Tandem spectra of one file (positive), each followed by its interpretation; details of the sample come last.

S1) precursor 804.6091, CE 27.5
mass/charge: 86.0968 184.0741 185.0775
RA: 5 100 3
annotation: [C5H12N+] [C5H15NO4P+] -
C44H87NO9P+; most likely C44H86NO9P as [M+H]+. No structure assigned. Likely class: Glycerophospholipids. Confidence 0.74. The spectrum may be mixed. tR 7.8 min.

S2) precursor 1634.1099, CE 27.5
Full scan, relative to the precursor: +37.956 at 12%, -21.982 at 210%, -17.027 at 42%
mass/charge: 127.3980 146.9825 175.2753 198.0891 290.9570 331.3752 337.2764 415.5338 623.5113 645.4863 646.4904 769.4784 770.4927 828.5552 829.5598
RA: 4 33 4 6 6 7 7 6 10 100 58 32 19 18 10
Ion formula probably C92H160N2NaO16P2+. Another ion of the same compound would help confirm this. Much of the strong signal is not assigned to this ion. tR 7.9 min.

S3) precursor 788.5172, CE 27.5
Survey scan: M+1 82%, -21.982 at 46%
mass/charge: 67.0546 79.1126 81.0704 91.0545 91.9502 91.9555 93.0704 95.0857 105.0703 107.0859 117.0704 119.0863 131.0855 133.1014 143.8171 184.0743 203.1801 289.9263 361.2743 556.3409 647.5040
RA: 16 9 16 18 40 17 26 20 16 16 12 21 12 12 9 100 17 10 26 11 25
annotation: [C5H7+] - [C6H9+] [C7H7+] - - [C7H9+] [C7H11+] [C8H9+] [C8H11+] [C9H9+] [C9H11+] [C10H11+] [C10H13+] - [C5H15NO4P+] [C15H23+] - [C23H37O3+] [C29H51NO7P+] -
Ion formula probably C45H75NO8P+. Likely class: Glycerophospholipids. Confidence 0.81. tR 7.8 min.

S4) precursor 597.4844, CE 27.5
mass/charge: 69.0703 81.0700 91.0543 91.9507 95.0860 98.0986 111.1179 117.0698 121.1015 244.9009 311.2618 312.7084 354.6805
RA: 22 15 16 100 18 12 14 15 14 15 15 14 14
By mass alone: 121.1015 C9H13+, 117.0698 C9H9+, 111.1179 C8H15+, 95.0860 C7H11+, 91.0543 C7H7+, 81.0700 C6H9+, 69.0703 C5H9+. tR 7.7 min.

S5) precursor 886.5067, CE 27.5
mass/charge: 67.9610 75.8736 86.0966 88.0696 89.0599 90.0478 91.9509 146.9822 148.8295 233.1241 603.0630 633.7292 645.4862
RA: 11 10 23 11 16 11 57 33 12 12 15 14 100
By mass alone: 89.0599 C4H9O2+, 86.0966 C5H12N+. tR 7.7 min.

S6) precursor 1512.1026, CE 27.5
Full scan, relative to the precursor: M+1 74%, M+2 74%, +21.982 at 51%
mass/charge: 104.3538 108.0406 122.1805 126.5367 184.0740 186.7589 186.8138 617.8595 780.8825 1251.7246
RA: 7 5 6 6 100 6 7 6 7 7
annotation: - - - - [C5H15NO4P+] - - - - -
Probably PC 34:3, C42H78NO8P, as [2M+H]+. Another ion of the same compound would help confirm this. Confidence 0.88. tR 7.9 min.

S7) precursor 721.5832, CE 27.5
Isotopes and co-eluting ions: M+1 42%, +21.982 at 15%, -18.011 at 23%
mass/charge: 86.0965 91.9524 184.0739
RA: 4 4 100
annotation: - - [C5H15NO4P+]
C39H82N2O7P+; most likely C39H81N2O7P as [M+H]+. No structure assigned. Confidence 0.84. tR 7.7 min.

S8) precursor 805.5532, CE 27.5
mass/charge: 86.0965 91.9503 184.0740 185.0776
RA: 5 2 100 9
Probably PC 38:7, C46H78NO8P, as [M+H]+. The selected precursor is its M+1 isotope peak. Confidence 0.82. tR 7.7 min.

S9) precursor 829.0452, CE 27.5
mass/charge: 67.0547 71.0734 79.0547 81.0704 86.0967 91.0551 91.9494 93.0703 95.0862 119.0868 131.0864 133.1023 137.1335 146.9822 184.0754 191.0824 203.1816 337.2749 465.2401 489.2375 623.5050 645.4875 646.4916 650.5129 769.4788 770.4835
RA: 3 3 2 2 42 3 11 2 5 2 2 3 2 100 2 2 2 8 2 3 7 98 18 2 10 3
By mass alone: 95.0862 C7H11+, 86.0967 C5H12N+. The spectrum may be mixed. tR 7.8 min.

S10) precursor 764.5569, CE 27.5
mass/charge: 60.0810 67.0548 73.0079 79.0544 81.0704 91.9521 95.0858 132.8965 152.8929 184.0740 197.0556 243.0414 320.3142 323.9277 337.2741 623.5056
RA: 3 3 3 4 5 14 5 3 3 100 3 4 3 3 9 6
annotation: - - - [C6H7+] [C6H9+] - [C7H11+] - - [C5H15NO4P+] - - - - [C21H37O3+] -
Ion formula probably C44H79NO7P+. Confidence 0.51. The spectrum may be mixed. tR 7.9 min.

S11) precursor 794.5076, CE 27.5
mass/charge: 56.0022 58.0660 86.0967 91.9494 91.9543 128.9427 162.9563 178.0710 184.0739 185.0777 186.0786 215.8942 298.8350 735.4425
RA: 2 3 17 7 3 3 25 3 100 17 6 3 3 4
annotation: - - [C5H12N+] - - - [C2H5KO4P+] - - - - - - [C39H69KO8P+]
Probably PC 34:3, C42H78NO8P, as [M+K]+. Another ion of the same compound would help confirm this. Confidence 0.86. The spectrum may be mixed. tR 7.7 min.

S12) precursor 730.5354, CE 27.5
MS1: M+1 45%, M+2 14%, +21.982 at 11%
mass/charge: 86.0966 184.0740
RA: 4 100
annotation: [C5H12N+] [C5H15NO4P+]
C40H77NO8P+; most likely C40H76NO8P as [M+H]+. No structure assigned. Likely class: Glycerophospholipids. Confidence 0.88. tR 7.7 min.

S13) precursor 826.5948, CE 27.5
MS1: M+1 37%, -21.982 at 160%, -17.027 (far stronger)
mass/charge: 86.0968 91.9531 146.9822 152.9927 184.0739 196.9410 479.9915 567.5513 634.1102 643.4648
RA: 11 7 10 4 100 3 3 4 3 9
annotation: [C5H12N+] - [C2H5NaO4P+] - - - - - - -
Ion formula probably C44H86NNaO9P+. Likely class: Glycerophospholipids. Another ion of the same compound would help confirm this. Confidence 0.79. tR 7.8 min.

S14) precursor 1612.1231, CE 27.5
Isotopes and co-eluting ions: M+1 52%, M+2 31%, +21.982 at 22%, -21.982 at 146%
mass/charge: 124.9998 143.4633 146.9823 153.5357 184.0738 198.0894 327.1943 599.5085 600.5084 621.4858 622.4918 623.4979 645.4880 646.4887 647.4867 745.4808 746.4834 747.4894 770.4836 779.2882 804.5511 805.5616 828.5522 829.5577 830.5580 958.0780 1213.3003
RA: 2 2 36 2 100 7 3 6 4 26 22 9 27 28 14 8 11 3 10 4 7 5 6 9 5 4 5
Ion formula probably C92H161N2O16P2+. Another ion of the same compound would help confirm this. Much of the strong signal is not assigned to this ion. tR 7.9 min.

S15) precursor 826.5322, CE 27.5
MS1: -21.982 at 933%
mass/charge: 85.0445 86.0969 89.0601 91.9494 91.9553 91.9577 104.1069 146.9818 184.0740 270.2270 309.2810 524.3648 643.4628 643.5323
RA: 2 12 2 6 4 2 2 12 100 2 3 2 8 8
annotation: - [C5H12N+] - - - - - [C2H5NaO4P+] - - - - - -
Ion formula probably C46H78NNaO8P+. Likely class: Glycerophospholipids. This scan alone may not settle the call. Confidence 0.81. tR 7.7 min.

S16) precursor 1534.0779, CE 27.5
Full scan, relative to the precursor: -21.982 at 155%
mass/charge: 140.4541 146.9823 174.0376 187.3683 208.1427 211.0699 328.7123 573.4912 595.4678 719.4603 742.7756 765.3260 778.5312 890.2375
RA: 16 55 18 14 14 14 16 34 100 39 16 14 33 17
Ion formula probably C84H156N2NaO16P2+. Another ion of the same compound would help confirm this. Much of the strong signal is not assigned to this ion. tR 7.9 min.

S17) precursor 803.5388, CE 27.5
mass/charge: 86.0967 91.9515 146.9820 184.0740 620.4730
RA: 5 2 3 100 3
Composition C44H78NNaO8P+; not identified further. Likely class: Glycerophospholipids. The selected precursor is its M+1 isotope peak. Confidence 0.97. The spectrum may be mixed. tR 7.7 min.

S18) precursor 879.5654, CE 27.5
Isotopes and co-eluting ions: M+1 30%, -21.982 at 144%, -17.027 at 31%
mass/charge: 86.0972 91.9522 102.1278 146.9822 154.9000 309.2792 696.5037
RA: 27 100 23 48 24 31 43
Ion formula probably C50H82NNaO8P+. Likely class: Glycerophospholipids. The selected precursor is its M+1 isotope peak. Confidence 0.75. tR 7.9 min.

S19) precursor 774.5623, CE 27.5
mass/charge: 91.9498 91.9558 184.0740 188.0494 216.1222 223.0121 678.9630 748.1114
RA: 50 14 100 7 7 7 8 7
annotation: - - [C5H15NO4P+] - [C10H18NO4+] - - -
Probably PC 34:2;O, C42H80NO9P, as [M+H]+. Confidence 0.80. tR 8.0 min.

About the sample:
Source: Mus musculus
Acquired on: Thermo Q Exactive Orbitrap
Study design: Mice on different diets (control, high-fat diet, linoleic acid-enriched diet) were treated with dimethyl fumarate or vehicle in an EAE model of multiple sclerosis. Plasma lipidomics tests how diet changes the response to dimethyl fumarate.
Treatment: vehicle
Material: blood plasma
Medium: high-fat diet
Run details: chromatography: Reversed phase; Thermo Acclaim C30 (150 x 2.1mm,3um); diet: HFD
Project: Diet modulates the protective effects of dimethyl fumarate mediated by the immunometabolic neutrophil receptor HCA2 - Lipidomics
